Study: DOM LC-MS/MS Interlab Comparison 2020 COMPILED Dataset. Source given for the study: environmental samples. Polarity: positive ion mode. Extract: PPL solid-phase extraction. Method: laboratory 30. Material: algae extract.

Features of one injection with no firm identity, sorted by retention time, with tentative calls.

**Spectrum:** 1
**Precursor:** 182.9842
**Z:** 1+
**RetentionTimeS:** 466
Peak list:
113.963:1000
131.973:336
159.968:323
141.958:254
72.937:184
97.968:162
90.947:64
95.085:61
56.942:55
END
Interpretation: Likely inorganic or metal-containing ion. Estimated probability 0.80.

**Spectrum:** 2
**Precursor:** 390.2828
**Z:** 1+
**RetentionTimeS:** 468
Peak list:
97.064:1000 [C6H9O+]
323.219:918 [C19H31O4+ loss of CH9NO2]
291.194:667 [C18H27O3+ loss of C2H13NO3]
81.069:541 [C6H9+]
273.184:497 [C18H25O2+ loss of C2H15NO4]
305.209:478 [C19H29O3+ loss of CH11NO3]
193.121:454 [C12H17O2+ loss of C8H23NO4]
265.179:379
195.137:363 [C12H19O2+ loss of C8H21NO4]
109.064:361 [C7H9O+]
END
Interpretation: C20H40NO6+; most likely C20H36O6 as [M+NH4]+. No structure assigned. Estimated probability 0.90.

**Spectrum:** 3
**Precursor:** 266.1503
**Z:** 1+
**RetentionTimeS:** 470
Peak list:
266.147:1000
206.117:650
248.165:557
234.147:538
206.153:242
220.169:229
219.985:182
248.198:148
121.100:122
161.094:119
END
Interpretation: The ion is C13H25KNO2+. This ion alone may not settle the call.

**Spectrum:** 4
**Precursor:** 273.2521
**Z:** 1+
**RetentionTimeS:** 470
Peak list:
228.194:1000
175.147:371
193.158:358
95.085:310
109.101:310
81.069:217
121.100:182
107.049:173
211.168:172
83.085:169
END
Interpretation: Precursor loses C2H7N to 228.194. Fragments with one fitting formula: 83.085 C6H11+. Tentative formulas, best first: C15H33N2O2+ (score 0.17, explains 66%).

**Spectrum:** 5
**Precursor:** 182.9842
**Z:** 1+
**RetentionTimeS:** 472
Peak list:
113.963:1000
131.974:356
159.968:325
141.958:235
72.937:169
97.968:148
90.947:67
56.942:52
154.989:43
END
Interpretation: Likely inorganic or metal-containing ion. Estimated probability 0.80.

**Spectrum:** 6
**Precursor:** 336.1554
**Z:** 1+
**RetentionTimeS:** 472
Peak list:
129.054:1000 [C6H9O3+]
101.059:741 [C5H9O2+]
259.108:439 [C13H20ClO3+ loss of C2H7NO2]
319.129:252 [C15H24ClO5+ loss of NH3]
241.098:247 [C13H18ClO2+ loss of C2H9NO3]
131.062:241 [C7H12Cl+]
223.132:188 [C13H19O3+ loss of C2H8ClNO2]
95.085:167 [C7H11+]
205.121:107 [C13H17O2+ loss of C2H10ClNO3]
55.054:75 [C4H7+]
END
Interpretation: C15H27ClNO5+; most likely C15H23ClO5 as [M+NH4]+. No structure assigned. Estimated probability 0.79.

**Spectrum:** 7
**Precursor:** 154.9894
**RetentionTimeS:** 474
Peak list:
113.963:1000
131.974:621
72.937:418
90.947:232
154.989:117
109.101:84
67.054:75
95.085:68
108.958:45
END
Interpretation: Likely inorganic or metal-containing ion. Estimated probability 0.80.

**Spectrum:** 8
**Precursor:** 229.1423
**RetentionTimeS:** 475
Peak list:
139.111:1000 [C9H15O+ loss of C3H6O3]
95.085:882 [C7H11+ loss of C5H10O4]
69.070:823 [C5H9+ loss of C7H12O4]
111.116:808 [C8H15+ loss of C4H6O4]
176.151:443
96.088:365
110.104:272
109.101:263 [C8H13+ loss of C4H8O4]
194.161:223
83.085:222 [C6H11+ loss of C6H10O4]
END
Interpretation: C12H21O4+; most likely C12H20O4 as [M+H]+. No structure assigned. Estimated probability 0.80.

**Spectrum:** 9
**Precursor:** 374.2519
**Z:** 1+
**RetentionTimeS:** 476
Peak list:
300.132:1000
342.142:721
339.214:677 [C19H31O5+ loss of H2O + NH3]
100.111:518
186.148:355 [C10H20NO2+ loss of C9H16O4]
287.137:345
289.179:329 [C18H25O3+ loss of CH11NO3]
307.188:280 [C18H27O4+ loss of CH9NO2]
125.095:259 [C8H13O+]
203.126:250 [C10H19O4+ loss of C9H17NO2]
END
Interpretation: The ion is C19H36NO6+. This scan alone may not settle the call. Estimated probability 0.90.

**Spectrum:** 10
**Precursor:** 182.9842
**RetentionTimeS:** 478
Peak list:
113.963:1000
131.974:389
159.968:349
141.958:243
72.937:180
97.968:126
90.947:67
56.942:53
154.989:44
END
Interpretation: Likely inorganic or metal-containing ion. Estimated probability 0.80.

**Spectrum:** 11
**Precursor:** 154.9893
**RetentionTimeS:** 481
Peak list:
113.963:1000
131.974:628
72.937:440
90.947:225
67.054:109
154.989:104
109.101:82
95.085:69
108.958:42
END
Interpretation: Likely inorganic or metal-containing ion. Estimated probability 0.80.

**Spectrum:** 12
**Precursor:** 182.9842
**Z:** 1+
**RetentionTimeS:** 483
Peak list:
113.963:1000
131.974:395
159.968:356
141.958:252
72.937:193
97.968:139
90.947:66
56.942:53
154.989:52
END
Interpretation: Likely inorganic or metal-containing ion. Estimated probability 0.80.

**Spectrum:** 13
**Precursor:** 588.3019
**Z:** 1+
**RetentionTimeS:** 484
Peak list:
327.251:1000 [C19H35O4+]
271.225:307 [C16H31O3+]
553.264:250 [C25H45O11S+ loss of H2O + NH3]
113.095:187 [C7H13O+]
217.194:92 [C16H25+]
97.101:77 [C7H13+]
85.101:75 [C6H13+]
95.085:71 [C7H11+]
83.085:54 [C6H11+]
81.069:53 [C6H9+]
END
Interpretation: Tentative composition C25H50NO12S+. This ion alone may not settle the call. Estimated probability 0.84.

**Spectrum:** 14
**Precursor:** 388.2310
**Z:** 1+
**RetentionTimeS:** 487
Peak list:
203.126:1000 [C10H19O4+ loss of C9H15NO3]
125.095:981 [C8H13O+]
151.074:839 [C9H11O2+]
261.147:703 [C16H21O3+ loss of C3H13NO4]
229.121:685
97.101:582 [C7H13+]
105.069:543 [C8H9+]
201.126:368 [C14H17O+ loss of C5H17NO6]
133.064:337 [C9H9O+]
247.131:326
END
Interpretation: C19H34NO7+; most likely C19H30O7 as [M+NH4]+. No structure assigned. Estimated probability 0.82.

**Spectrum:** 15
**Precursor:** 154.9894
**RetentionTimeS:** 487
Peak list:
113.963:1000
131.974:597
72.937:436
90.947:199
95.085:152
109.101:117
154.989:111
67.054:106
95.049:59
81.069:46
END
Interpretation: Likely inorganic or metal-containing ion. Estimated probability 0.80.

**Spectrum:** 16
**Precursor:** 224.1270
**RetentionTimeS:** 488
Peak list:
224.127:1000 [C12H18NO3+ precursor]
165.054:441 [C9H9O3+ loss of C3H9N]
150.026:290
93.069:239 [C7H9+ loss of C5H9NO3]
121.064:178 [C8H9O+ loss of C4H9NO2]
149.023:153
58.065:119 [C3H8N+ loss of C9H10O3]
178.057:99
79.054:75 [C6H7+ loss of C6H11NO3]
60.081:74 [C3H10N+ loss of C9H8O3]
END
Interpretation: Tentative composition C12H18NO3+. Estimated probability 0.55.

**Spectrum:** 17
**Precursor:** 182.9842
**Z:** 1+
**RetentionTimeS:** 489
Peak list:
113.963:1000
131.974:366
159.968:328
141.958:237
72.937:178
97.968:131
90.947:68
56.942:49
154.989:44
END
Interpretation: Likely inorganic or metal-containing ion. Estimated probability 0.80.

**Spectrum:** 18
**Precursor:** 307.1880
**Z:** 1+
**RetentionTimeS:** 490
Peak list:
307.187:1000 [C18H27O4+ precursor]
205.121:525 [C13H17O2+ loss of C5H10O2]
289.215:438
275.199:432
289.179:217 [C18H25O3+ loss of H2O]
95.085:134 [C7H11+]
81.069:131 [C6H9+]
107.085:129 [C8H11+]
109.101:124 [C8H13+ loss of C10H14O4]
119.085:117 [C9H11+ loss of C9H16O4]
END
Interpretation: Tentative composition C18H27O4+. Estimated probability 0.80.

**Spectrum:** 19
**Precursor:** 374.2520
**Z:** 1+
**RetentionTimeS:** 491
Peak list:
60.044:1000
325.199:531 [C18H29O5+ loss of CH7NO]
160.132:279 [C8H18NO2+]
125.095:255 [C8H13O+]
139.075:237 [C8H11O2+]
69.033:234 [C4H5O+]
307.190:214
225.146:209 [C13H21O3+ loss of C6H15NO3]
289.179:208
137.095:207 [C9H13O+]
END
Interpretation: Tentative composition C19H36NO6+. Estimated probability 0.88.

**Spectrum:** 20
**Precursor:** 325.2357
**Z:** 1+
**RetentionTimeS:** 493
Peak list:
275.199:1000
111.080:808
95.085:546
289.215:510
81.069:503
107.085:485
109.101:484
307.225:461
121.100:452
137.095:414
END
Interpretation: Precursor loses H2O to 307.225, 2 H2O to 289.215. Fragments with one fitting formula: 137.095 C9H13O+, 121.100 C9H13+, 111.080 C7H11O+, 109.101 C8H13+, 107.085 C8H11+, 95.085 C7H11+, 81.069 C6H9+.

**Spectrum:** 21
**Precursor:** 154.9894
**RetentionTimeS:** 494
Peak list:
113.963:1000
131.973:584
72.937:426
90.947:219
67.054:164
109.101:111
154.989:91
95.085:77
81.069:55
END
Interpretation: Likely inorganic or metal-containing ion. Estimated probability 0.80.

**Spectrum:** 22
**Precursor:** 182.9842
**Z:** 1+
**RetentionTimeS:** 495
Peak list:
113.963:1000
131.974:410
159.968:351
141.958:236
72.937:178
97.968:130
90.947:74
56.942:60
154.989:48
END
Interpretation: Likely inorganic or metal-containing ion. Estimated probability 0.80.

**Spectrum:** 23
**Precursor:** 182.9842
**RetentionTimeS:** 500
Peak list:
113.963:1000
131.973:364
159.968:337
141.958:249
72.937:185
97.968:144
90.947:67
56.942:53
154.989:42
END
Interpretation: Likely inorganic or metal-containing ion. Estimated probability 0.80.

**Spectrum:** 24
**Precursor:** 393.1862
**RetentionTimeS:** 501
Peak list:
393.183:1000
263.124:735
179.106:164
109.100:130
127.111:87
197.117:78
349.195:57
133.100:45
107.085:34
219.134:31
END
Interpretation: Fragments with one fitting formula: 133.100 C10H13+, 127.111 C8H15O+, 109.100 C8H13+. Tentative formulas, best first: C19H30NaO7+ (score 0.28, explains 81%).

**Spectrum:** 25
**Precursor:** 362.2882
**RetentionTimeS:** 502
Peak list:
173.116:1000 [C9H17O3+ loss of C10H23NO2]
195.137:929 [C12H19O2+ loss of C7H21NO3]
277.215:871 [C18H29O2+ loss of CH11NO3]
81.069:555 [C6H9+]
155.106:549 [C9H15O2+]
149.132:544 [C11H17+]
109.101:533 [C8H13+]
125.095:400 [C8H13O+]
67.054:393 [C5H7+]
99.080:381 [C6H11O+]
END
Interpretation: C19H40NO5+; most likely C19H36O5 as [M+NH4]+. No structure assigned. Class: Fatty Acyls. Estimated probability 0.97.

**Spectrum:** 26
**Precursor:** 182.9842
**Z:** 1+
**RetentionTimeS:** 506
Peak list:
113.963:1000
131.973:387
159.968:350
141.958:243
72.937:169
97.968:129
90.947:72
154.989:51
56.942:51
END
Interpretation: Likely inorganic or metal-containing ion. Estimated probability 0.80.

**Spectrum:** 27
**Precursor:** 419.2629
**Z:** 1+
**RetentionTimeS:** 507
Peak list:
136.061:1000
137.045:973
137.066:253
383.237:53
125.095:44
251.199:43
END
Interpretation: The ion is C22H35N4O4+. This scan alone may not settle the call.

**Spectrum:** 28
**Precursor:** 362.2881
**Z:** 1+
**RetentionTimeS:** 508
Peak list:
187.132:1000 [C10H19O3+ loss of C9H21NO2]
173.116:915 [C9H17O3+ loss of C10H23NO2]
277.215:682 [C18H29O2+ loss of CH11NO3]
155.106:673 [C9H15O2+]
109.101:553 [C8H13+]
203.126:434 [C10H19O4+ loss of C9H21NO]
195.137:388 [C12H19O2+ loss of C7H21NO3]
125.095:384 [C8H13O+]
67.054:331 [C5H7+]
309.240:277 [C19H33O3+ loss of 2 H2O + NH3]
END
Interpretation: C19H40NO5+; most likely C19H36O5 as [M+NH4]+. No structure assigned. Class: Fatty Acyls. Estimated probability 0.98.

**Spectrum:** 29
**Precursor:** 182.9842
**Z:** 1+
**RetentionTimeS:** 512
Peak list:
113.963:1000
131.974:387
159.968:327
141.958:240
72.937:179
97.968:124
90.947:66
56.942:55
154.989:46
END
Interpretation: Likely inorganic or metal-containing ion. Estimated probability 0.80.

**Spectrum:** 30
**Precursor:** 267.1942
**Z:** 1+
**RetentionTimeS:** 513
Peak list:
267.194:1000 [C16H27O3+ precursor]
249.184:672 [C16H25O2+ loss of H2O]
137.095:315 [C9H13O+ loss of C7H14O2]
85.063:238
95.085:223 [C7H11+ loss of C9H16O3]
123.080:212 [C8H11O+ loss of C8H16O2]
57.069:172 [C4H9+]
81.068:169 [C6H9+ loss of C10H18O3]
93.069:129 [C7H9+ loss of C9H18O3]
121.100:129 [C9H13+ loss of C7H14O3]
END
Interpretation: C16H27O3+; most likely C16H26O3 as [M+H]+. No structure assigned. Estimated probability 0.81.
Chance of each structure for C16H26O3 [M+H]+: 9-(5-propylfuran-2-yl)nonanoic acid, CCCc1ccc(CCCCCCCCC(=O)O)o1 24%; 5-Butyl-2-furanoctanoic acid, CCCCc1ccc(CCCCCCCC(=O)O)o1 13%; none of these 63%
